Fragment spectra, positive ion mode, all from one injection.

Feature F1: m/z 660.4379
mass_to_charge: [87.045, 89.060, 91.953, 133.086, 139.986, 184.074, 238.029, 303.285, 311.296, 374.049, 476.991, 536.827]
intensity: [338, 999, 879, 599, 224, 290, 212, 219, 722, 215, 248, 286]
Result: By mass alone: 89.060 C4H9O2+, 87.045 C4H7O2+. It comes off at 4.0 min. CE 27.5.

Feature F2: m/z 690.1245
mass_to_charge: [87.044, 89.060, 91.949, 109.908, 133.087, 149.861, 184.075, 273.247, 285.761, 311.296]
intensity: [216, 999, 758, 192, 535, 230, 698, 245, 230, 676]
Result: By mass alone: 89.060 C4H9O2+, 87.044 C4H7O2+. It comes off at 4.0 min. CE 27.5.

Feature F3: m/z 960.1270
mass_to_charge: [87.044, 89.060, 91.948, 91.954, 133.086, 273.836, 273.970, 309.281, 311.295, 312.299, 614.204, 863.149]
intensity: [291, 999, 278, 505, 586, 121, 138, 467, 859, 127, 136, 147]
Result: By mass alone: 89.060 C4H9O2+, 87.044 C4H7O2+. It comes off at 4.0 min. CE 27.5.

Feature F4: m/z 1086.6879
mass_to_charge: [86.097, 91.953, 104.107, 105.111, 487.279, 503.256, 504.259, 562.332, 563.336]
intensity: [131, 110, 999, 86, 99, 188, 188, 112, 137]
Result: By mass alone: 104.107 C5H14NO+, 86.097 C5H12N+. It comes off at 4.0 min. CE 27.5.

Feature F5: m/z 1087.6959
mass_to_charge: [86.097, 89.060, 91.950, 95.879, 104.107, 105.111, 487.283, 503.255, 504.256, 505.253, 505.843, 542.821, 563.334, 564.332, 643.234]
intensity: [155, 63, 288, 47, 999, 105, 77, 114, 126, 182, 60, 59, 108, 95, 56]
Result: By mass alone: 104.107 C5H14NO+, 89.060 C4H9O2+, 86.097 C5H12N+. It comes off at 4.0 min. CE 27.5.

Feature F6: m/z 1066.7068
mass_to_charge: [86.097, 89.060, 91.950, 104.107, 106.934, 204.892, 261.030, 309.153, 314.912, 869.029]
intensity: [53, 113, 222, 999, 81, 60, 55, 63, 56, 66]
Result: By mass alone: 104.107 C5H14NO+, 89.060 C4H9O2+, 86.097 C5H12N+. It comes off at 4.1 min. CE 27.5.

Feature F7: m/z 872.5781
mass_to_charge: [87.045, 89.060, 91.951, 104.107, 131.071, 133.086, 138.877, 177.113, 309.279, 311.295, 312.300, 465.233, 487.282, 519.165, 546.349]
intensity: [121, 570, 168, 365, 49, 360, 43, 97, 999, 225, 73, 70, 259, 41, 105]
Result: By mass alone: 104.107 C5H14NO+, 89.060 C4H9O2+, 87.045 C4H7O2+. The spectrum may be mixed. It comes off at 4.1 min. CE 27.5.

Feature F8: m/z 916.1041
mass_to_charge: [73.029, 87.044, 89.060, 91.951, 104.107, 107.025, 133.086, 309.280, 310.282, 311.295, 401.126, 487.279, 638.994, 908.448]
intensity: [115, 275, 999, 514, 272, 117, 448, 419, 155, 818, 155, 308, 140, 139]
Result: By mass alone: 104.107 C5H14NO+, 89.060 C4H9O2+, 87.044 C4H7O2+, 73.029 C3H5O2+. It comes off at 4.1 min. CE 27.5.

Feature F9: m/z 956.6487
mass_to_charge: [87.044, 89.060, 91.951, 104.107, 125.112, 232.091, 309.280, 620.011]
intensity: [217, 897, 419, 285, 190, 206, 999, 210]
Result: By mass alone: 104.107 C5H14NO+, 89.060 C4H9O2+, 87.044 C4H7O2+. It comes off at 4.2 min. CE 27.5.

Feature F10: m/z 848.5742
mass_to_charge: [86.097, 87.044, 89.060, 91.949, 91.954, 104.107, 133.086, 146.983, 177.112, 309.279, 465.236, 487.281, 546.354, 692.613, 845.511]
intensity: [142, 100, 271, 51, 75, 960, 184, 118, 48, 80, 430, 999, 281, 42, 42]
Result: By mass alone: 104.107 C5H14NO+, 89.060 C4H9O2+, 87.044 C4H7O2+, 86.097 C5H12N+. It comes off at 4.2 min. CE 27.5.

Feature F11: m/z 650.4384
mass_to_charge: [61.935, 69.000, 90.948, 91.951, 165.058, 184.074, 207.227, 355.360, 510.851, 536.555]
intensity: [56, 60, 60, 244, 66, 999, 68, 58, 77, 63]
ann: [null, null, null, null, null, "C5H15NO4P+", null, "C23H47O2+", null, null]
Result: A weak lead: PC 25:1;O, C33H64NO9P, [M+H]+. Confidence 0.69. It comes off at 4.2 min. CE 27.5.

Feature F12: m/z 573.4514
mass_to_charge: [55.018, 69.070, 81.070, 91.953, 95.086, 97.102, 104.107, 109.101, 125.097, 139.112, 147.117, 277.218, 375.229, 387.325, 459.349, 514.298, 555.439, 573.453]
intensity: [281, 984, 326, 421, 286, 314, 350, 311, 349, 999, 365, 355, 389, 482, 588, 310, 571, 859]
ann: ["C3H3O+", "C5H9+", "C6H9+", null, "C7H11+", "C7H13+", null, "C8H13+", "C8H13O+", "C9H15O+", "C11H15+", "C18H29O2+", null, "C26H43O2+", "C29H47O4+", null, "C36H59O4+ (H2O lost)", "C36H61O5+ (precursor)"]
Result: Best ion formula, uncertain: C36H61O5+. Confidence 0.55. It comes off at 4.3 min. CE 27.5.

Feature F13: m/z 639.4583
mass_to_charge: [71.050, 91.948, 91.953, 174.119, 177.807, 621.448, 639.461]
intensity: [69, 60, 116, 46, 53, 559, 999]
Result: Losses from the precursor: H2O to 621.448. By mass alone: 71.050 C4H7O+. It comes off at 4.7 min. CE 27.5.

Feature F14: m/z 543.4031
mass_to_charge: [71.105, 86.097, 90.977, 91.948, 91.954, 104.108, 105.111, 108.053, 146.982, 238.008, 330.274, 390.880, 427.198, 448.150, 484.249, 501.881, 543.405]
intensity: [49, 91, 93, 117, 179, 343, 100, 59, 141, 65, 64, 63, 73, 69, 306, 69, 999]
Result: By mass alone: 104.108 C5H14NO+, 86.097 C5H12N+. It comes off at 4.8 min. CE 27.5.

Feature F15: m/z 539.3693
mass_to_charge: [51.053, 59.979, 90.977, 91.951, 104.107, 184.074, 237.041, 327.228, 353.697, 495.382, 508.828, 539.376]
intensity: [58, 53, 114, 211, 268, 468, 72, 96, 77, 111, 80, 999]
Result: Losses from the precursor: CO2 to 495.382. By mass alone: 104.107 C5H14NO+. It comes off at 4.8 min. CE 27.5.

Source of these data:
Source: Mus musculus
Mass spectrometer: Thermo Q Exactive Orbitrap
Medium: high-fat diet
Treatment: vehicle
Material: blood plasma
Run details: sample source: Plasma; diet: HFD; chromatography: Reversed phase; Thermo Acclaim C30 (150 x 2.1mm,3um)
Dataset: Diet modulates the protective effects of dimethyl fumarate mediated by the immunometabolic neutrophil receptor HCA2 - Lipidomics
